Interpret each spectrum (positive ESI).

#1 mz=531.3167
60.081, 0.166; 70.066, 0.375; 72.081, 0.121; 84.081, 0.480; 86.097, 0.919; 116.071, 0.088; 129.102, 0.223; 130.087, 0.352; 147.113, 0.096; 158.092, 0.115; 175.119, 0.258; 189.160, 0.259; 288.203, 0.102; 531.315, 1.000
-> Ion formula probably C23H43N6O8+. The call may need more than this one scan. Confidence 0.51. It comes off at 0.4 min.
Peak assignments: 531.315 precursor | 288.203 C12H26N5O3+ | 189.160 C9H21N2O2+ | 175.119 C6H15N4O2+ | 158.092 C6H12N3O2+ | 147.113 C6H15N2O2+ | 130.087 C6H12NO2+ | 129.102 C6H13N2O+ | 116.071 C5H10NO2+ | 86.097 C5H12N+ | 84.081 C5H10N+ | 72.081 C4H10N+ | 70.066 C4H8N+ | 60.081 C3H10N+

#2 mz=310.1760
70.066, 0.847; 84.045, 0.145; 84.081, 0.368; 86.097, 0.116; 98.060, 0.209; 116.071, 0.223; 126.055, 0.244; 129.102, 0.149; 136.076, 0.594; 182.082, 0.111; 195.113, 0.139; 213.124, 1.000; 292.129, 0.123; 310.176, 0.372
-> Likely Pro-Pro-Pro, O=C(O)C1CCCN1C(=O)C1CCCN1C(=O)C1CCCN1 or a close isomer (C15H23N3O4, [M+H]+). Likely class: Polypeptides. Confidence 0.71. It comes off at 0.4 min.
Peak assignments: 310.176 precursor | 213.124 C10H17N2O3+ loss of C5H7NO | 195.113 C10H15N2O2+ | 182.082 C9H12NO3+ | 136.076 C8H10NO+ | 129.102 C6H13N2O+ | 126.055 C6H8NO2+ | 116.071 C5H10NO2+ | 98.060 C5H8NO+ | 86.097 C5H12N+ | 84.081 C5H10N+ | 84.045 C4H6NO+ | 70.066 C4H8N+
Ranked candidates for C15H23N3O4 [M+H]+: 0.71 Pro-Pro-Pro, O=C(O)C1CCCN1C(=O)C1CCCN1C(=O)C1CCCN1 | 0.29 other

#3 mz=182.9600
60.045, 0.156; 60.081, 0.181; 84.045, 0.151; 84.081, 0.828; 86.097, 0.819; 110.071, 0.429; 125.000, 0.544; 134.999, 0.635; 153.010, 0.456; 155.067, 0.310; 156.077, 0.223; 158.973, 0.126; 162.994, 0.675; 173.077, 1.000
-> Formula: undetermined. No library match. It comes off at 0.2 min.

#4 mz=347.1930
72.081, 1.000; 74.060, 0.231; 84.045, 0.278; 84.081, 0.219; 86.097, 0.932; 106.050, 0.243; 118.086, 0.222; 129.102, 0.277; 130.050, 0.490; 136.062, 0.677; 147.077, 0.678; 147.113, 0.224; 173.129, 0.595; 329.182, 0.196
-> Tentatively Gln-Leu-Ser, CC(C)CC(NC(=O)C(N)CCC(N)=O)C(=O)NC(CO)C(=O)O or a related isomer (C14H26N4O6, [M+H]+). Confidence 0.51. It comes off at 0.4 min.
Peak assignments: 329.182 C14H25N4O5+ loss of H2O | 173.129 C8H17N2O2+ | 147.113 C6H15N2O2+ | 147.077 C5H11N2O3+ | 130.050 C5H8NO3+ | 129.102 C6H13N2O+ | 118.086 C5H12NO2+ | 106.050 C3H8NO3+ | 86.097 C5H12N+ | 84.081 C5H10N+ | 84.045 C4H6NO+ | 74.060 C3H8NO+ | 72.081 C4H10N+

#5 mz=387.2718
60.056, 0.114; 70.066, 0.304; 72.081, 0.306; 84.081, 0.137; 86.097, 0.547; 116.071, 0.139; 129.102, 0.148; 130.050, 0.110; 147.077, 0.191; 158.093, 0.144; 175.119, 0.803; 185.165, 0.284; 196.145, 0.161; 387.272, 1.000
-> Tentatively isoleucylvalylarginine, CCC(C)C(N)C(=O)NC(C(=O)NC(CCCN=C(N)N)C(=O)O)C(C)C or a related isomer (C17H34N6O4, [M+H]+). Confidence 0.52. It comes off at 0.4 min.
Peak assignments: 387.272 precursor | 196.145 C10H18N3O+ | 185.165 C10H21N2O+ | 175.119 C6H15N4O2+ | 158.093 C6H12N3O2+ | 147.077 C5H11N2O3+ | 130.050 C5H8NO3+ | 129.102 C6H13N2O+ | 116.071 C5H10NO2+ | 86.097 C5H12N+ | 84.081 C5H10N+ | 72.081 C4H10N+ | 70.066 C4H8N+
Ranked candidates for C17H34N6O4 [M+H]+: 0.19 isoleucylvalylarginine, CCC(C)C(N)C(=O)NC(C(=O)NC(CCCN=C(N)N)C(=O)O)C(C)C | 0.08 leucylvalylarginine, CC(C)CC(N)C(=O)NC(C(=O)NC(CCCNC(=N)N)C(=O)O)C(C)C | 0.05 valylleucylarginine, CC(C)CC(NC(=O)C(N)C(C)C)C(=O)NC(CCCN=C(N)N)C(=O)O | 0.05 VIR, CCC(C)C(NC(=O)C(N)C(C)C)C(=O)NC(CCCN=C(N)N)C(=O)O | 0.63 other

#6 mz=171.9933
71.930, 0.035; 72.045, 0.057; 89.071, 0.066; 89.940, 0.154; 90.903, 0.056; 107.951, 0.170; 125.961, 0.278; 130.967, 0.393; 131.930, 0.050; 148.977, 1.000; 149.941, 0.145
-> Reads as inorganic or metal-containing ion. Confidence 0.80. It comes off at 0.1 min.

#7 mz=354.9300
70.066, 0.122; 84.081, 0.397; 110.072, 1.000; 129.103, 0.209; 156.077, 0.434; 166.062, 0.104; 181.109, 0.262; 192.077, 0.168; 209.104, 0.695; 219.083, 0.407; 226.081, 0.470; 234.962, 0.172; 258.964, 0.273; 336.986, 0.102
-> Low-mass fragments fit 129.103 C6H13N2O+, 110.072 C5H8N3+, 84.081 C5H10N+, 70.066 C4H8N+. Often a marker: 110.072 (histidine immonium), 84.081 (lysine or pipecolate immonium); isomers are possible. Formula: undetermined. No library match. It comes off at 0.2 min.

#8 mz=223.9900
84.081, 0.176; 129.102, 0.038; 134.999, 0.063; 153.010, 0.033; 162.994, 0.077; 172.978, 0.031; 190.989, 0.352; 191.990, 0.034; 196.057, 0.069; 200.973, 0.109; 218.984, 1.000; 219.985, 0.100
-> Reads as metal adduct ion. Confidence 0.58. It comes off at 0.2 min.

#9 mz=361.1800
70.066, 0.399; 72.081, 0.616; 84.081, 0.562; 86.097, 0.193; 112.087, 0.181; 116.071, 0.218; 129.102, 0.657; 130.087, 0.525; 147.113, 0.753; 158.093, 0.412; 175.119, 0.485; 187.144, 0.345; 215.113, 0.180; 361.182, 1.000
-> Low-mass fragments fit 158.093 C6H12N3O2+, 147.113 C6H15N2O2+, 130.087 C6H12NO2+, 129.102 C6H13N2O+, 116.071 C5H10NO2+, 112.087 C5H10N3+, 86.097 C5H12N+, 84.081 C5H10N+, 72.081 C4H10N+, 70.066 C4H8N+. Often a marker: 86.097 (leucine or isoleucine immonium), 84.081 (lysine or pipecolate immonium), 70.066 (proline immonium); isomers are possible. Formula: undetermined. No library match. It comes off at 0.3 min.

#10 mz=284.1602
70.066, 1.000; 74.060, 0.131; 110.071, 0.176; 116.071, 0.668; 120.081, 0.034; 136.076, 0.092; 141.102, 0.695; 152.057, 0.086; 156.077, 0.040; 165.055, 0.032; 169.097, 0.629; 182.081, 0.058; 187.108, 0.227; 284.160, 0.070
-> Tentatively Pro-Ala-Pro, CC(NC(=O)C1CCCN1)C(=O)N1CCCC1C(=O)O or a related isomer (C13H21N3O4, [M+H]+). Likely class: Polypeptides. Confidence 0.66. It comes off at 0.4 min.
Peak assignments: 284.160 precursor | 187.108 C8H15N2O3+ loss of C5H7NO | 182.081 C9H12NO3+ | 169.097 C8H13N2O2+ | 141.102 C7H13N2O+ | 136.076 C8H10NO+ | 116.071 C5H10NO2+ | 110.071 C5H8N3+ | 74.060 C3H8NO+ | 70.066 C4H8N+
Ranked candidates for C13H21N3O4 [M+H]+: 0.66 Pro-Ala-Pro, CC(NC(=O)C1CCCN1)C(=O)N1CCCC1C(=O)O | 0.34 other

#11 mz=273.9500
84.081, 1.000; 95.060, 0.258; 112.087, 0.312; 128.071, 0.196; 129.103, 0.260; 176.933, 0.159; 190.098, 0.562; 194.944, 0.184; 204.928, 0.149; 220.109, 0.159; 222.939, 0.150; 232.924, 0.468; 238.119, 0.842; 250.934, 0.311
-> Reads as inorganic or metal-containing ion. This scan alone may not settle the call. Confidence 0.78. It comes off at 0.2 min.

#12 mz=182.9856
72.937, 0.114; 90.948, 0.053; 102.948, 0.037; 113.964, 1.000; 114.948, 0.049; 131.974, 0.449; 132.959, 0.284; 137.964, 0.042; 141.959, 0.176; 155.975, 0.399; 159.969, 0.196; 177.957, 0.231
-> Reads as inorganic or metal-containing ion. Confidence 0.80. It comes off at 0.1 min.

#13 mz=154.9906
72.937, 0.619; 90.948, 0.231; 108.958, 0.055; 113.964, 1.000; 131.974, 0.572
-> Reads as inorganic or metal-containing ion. Confidence 0.80. It comes off at 0.1 min.

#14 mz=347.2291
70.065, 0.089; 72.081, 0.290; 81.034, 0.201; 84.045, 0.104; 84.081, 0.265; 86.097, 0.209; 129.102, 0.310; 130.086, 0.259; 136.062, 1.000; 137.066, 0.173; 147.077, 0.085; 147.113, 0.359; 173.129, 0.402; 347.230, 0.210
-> Ion formula C15H31N4O5+; adduct and structure open. Confidence 0.99. It comes off at 0.3 min.
Peak assignments: 347.230 precursor | 173.129 C8H17N2O2+ | 147.113 C6H15N2O2+ | 147.077 C5H11N2O3+ | 130.086 C6H12NO2+ | 129.102 C6H13N2O+ | 86.097 C5H12N+ | 84.081 C5H10N+ | 84.045 C4H6NO+ | 81.034 C5H5O+ | 72.081 C4H10N+ | 70.065 C4H8N+

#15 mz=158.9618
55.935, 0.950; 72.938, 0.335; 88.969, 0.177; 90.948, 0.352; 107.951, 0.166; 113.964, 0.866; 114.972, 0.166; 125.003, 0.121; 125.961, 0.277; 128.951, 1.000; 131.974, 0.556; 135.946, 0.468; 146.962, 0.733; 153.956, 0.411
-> Reads as inorganic or metal-containing ion. Confidence 0.80. It comes off at 0.0 min.

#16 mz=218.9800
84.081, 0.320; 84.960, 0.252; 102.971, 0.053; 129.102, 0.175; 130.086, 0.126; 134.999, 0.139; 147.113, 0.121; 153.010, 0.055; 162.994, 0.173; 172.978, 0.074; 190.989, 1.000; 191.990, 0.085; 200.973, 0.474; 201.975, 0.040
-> Reads as inorganic or metal-containing ion. This scan alone may not settle the call. Confidence 0.78. It comes off at 0.2 min.

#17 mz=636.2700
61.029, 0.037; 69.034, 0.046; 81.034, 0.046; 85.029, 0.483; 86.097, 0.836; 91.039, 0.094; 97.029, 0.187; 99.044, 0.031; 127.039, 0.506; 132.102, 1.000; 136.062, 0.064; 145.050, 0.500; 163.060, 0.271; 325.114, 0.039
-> Low-mass fragments fit 145.050 C6H9O4+, 136.062 C5H6N5+, 132.102 C6H14NO2+, 127.039 C6H7O3+, 97.029 C5H5O2+, 91.039 C3H7O3+, 86.097 C5H12N+, 85.029 C4H5O2+. Often a marker: 86.097 (leucine or isoleucine immonium); isomers are possible. Ranked ion formulas (unconfirmed): C29H42N5O9S+, score 0.11. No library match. It comes off at 0.4 min.

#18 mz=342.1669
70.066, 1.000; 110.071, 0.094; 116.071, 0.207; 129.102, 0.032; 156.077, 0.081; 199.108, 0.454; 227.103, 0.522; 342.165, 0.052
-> Likely Pro-Glu-Pro, O=C(O)CCC(NC(=O)C1CCCN1)C(=O)N1CCCC1C(=O)O or a close isomer (C15H23N3O6, [M+H]+). Confidence 0.73. It comes off at 0.4 min.
Peak assignments: 342.165 precursor | 227.103 C10H15N2O4+ | 199.108 C9H15N2O3+ | 156.077 C6H10N3O2+ | 116.071 C5H10NO2+ | 110.071 C5H8N3+ | 70.066 C4H8N+
Ranked candidates for C15H23N3O6 [M+H]+: 0.73 Pro-Glu-Pro, O=C(O)CCC(NC(=O)C1CCCN1)C(=O)N1CCCC1C(=O)O | 0.27 other

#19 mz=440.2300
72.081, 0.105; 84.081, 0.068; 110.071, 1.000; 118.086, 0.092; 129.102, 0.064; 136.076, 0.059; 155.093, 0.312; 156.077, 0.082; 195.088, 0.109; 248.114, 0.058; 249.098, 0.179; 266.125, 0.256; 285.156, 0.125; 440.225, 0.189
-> Low-mass fragments fit 156.077 C6H10N3O2+, 155.093 C6H11N4O+, 136.076 C8H10NO+, 129.102 C6H13N2O+, 118.086 C5H12NO2+, 110.071 C5H8N3+, 84.081 C5H10N+, 72.081 C4H10N+. Often a marker: 110.071 (histidine immonium); isomers are possible. Ranked ion formulas (unconfirmed): C23H30N5O4+, score 0.50. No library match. It comes off at 0.3 min.

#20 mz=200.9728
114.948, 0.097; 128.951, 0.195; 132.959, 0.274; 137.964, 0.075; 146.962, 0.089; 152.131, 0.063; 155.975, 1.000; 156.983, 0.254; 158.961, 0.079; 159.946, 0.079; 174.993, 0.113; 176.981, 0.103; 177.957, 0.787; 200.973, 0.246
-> Reads as inorganic or metal-containing ion. Confidence 0.80. It comes off at 0.0 min.

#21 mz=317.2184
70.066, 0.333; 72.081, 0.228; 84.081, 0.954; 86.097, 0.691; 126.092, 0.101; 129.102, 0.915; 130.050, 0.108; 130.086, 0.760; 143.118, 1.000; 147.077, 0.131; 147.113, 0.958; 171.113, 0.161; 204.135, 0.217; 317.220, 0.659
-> Tentatively isoleucylglycyllysine, CCC(C)C(N)C(=O)NCC(=O)NC(CCCCN)C(=O)O or a related isomer (C14H28N4O4, [M+H]+). Confidence 0.52. It comes off at 0.3 min.
Peak assignments: 317.220 precursor | 204.135 C8H18N3O3+ | 171.113 C8H15N2O2+ | 147.113 C6H15N2O2+ | 147.077 C5H11N2O3+ | 143.118 C7H15N2O+ | 130.086 C6H12NO2+ | 130.050 C5H8NO3+ | 129.102 C6H13N2O+ | 126.092 C7H12NO+ | 86.097 C5H12N+ | 84.081 C5H10N+ | 72.081 C4H10N+ | 70.066 C4H8N+
Ranked candidates for C14H28N4O4 [M+H]+: 0.09 leucylglycyllysine, CC(C)CC(N)C(=O)NCC(=O)NC(CCCCN)C(=O)O | 0.07 isoleucylglycyllysine, CCC(C)C(N)C(=O)NCC(=O)NC(CCCCN)C(=O)O | 0.04 glycylisoleucyllysine, CCC(C)C(NC(=O)CN)C(=O)NC(CCCCN)C(=O)O | 0.80 other

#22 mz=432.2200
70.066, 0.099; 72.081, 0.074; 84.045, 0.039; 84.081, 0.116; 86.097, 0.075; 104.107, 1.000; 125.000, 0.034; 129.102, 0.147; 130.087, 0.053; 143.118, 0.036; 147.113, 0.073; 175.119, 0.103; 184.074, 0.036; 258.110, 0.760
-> Low-mass fragments fit 147.113 C6H15N2O2+, 130.087 C6H12NO2+, 129.102 C6H13N2O+, 104.107 C5H14NO+, 86.097 C5H12N+, 84.081 C5H10N+, 72.081 C4H10N+, 70.066 C4H8N+. Often a marker: 104.107 (choline); isomers are possible. Formula: undetermined. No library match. It comes off at 0.3 min.

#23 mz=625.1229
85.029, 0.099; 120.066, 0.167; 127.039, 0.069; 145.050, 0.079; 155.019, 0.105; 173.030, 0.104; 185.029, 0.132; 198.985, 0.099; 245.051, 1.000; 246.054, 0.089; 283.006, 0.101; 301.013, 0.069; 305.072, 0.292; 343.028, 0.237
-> Low-mass fragments fit 145.050 C6H9O4+, 127.039 C6H7O3+, 120.066 C4H10NO3+, 85.029 C4H5O2+. Formula: undetermined. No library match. It comes off at 0.3 min.

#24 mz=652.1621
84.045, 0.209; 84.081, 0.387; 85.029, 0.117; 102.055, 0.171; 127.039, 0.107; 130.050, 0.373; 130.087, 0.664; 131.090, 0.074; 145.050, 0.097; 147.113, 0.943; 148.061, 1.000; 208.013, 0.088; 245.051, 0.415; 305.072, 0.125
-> Low-mass fragments fit 148.061 C5H10NO4+, 147.113 C6H15N2O2+, 145.050 C6H9O4+, 130.087 C6H12NO2+, 130.050 C5H8NO3+, 127.039 C6H7O3+, 102.055 C4H8NO2+, 85.029 C4H5O2+, 84.081 C5H10N+, 84.045 C4H6NO+. Often a marker: 84.081 (lysine or pipecolate immonium), 84.045 (glutamate or glutamine fragment); isomers are possible. Ranked ion formulas (unconfirmed): C27H30N3O16+, score 0.11. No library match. It comes off at 0.3 min.

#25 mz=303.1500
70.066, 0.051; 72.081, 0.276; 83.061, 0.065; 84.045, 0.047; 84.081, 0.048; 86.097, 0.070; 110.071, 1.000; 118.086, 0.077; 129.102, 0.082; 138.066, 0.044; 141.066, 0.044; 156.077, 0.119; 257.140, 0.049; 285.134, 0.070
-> Low-mass fragments fit 156.077 C6H10N3O2+, 129.102 C6H13N2O+, 118.086 C5H12NO2+, 110.071 C5H8N3+, 86.097 C5H12N+, 83.061 C4H7N2+, 72.081 C4H10N+, 70.066 C4H8N+. Often a marker: 110.071 (histidine immonium); isomers are possible. Formula: undetermined. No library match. It comes off at 0.4 min.

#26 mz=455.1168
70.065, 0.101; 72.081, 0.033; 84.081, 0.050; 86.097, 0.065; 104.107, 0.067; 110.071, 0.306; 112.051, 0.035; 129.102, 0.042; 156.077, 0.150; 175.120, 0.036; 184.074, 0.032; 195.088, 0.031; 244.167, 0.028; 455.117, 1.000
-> Low-mass fragments fit 156.077 C6H10N3O2+, 129.102 C6H13N2O+, 112.051 C4H6N3O+, 110.071 C5H8N3+, 104.107 C5H14NO+, 86.097 C5H12N+, 84.081 C5H10N+, 72.081 C4H10N+, 70.065 C4H8N+. Often a marker: 110.071 (histidine immonium), 104.107 (choline), 84.081 (lysine or pipecolate immonium); isomers are possible. Ranked ion formulas (unconfirmed): C14H24N4O11P+, score 0.15. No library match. It comes off at 0.3 min.

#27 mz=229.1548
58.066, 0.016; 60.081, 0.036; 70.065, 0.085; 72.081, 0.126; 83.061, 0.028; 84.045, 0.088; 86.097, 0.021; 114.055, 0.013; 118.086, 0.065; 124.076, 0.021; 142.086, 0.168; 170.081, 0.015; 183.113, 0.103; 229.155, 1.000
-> Likely Tmap, CC(C(=O)N1CCCC1C(=O)[O-])[N+](C)(C)C (C11H21N2O3, [M]+). Confidence 0.72. It comes off at 0.3 min.
Peak assignments: 229.155 precursor | 183.113 C9H15N2O2+ loss of C2H6O | 170.081 C8H12NO3+ loss of C3H9N | 142.086 C7H12NO2+ loss of C4H9NO | 124.076 C7H10NO+ | 118.086 C5H12NO2+ | 114.055 C5H8NO2+ | 86.097 C5H12N+ | 84.045 C4H6NO+ | 83.061 C4H7N2+ | 72.081 C4H10N+ | 70.065 C4H8N+ pyrrolinium (proline/pyrrolidine immonium) | 60.081 C3H10N+ protonated trimethylamine | 58.066 C3H8N+
Ranked candidates for C11H20N2O3 [M]+: 0.72 Tmap, CC(C(=O)N1CCCC1C(=O)[O-])[N+](C)(C)C | 0.28 other

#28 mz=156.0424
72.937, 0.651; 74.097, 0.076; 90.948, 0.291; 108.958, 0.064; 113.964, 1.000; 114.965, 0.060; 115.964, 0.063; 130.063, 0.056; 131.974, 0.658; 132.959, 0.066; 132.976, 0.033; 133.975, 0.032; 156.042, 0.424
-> Reads as inorganic or metal-containing ion. This scan alone may not settle the call. Confidence 0.78. It comes off at 0.2 min.

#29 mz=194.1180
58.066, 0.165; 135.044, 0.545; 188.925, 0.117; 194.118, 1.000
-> Tentatively (4-carboxyphenyl)methyl-trimethylazanium, C[N+](C)(C)Cc1ccc(C(=O)O)cc1 or a related isomer (C11H16NO2, [M]+). Confidence 0.51. It comes off at 0.1 min.
Peak assignments: 194.118 precursor | 135.044 C8H7O2+ loss of C3H9N | 58.066 C3H8N+
Ranked candidates for C11H16NO2 [M]+: 0.39 (4-carboxyphenyl)methyl-trimethylazanium, C[N+](C)(C)Cc1ccc(C(=O)O)cc1 | 0.03 (3-carboxyphenyl)methyl-trimethylazanium, C[N+](C)(C)Cc1cccc(C(=O)O)c1 | 0.58 other

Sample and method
Species: Mus musculus
Acquired on: Q Exactive
Preparation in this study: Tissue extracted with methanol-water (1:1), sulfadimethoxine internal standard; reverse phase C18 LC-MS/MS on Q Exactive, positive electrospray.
Material: ileum
Extract: methanol-water (1:1)
Method: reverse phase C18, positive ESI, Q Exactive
Study: ABX 3D Mouse Plates 1-16
MassIVE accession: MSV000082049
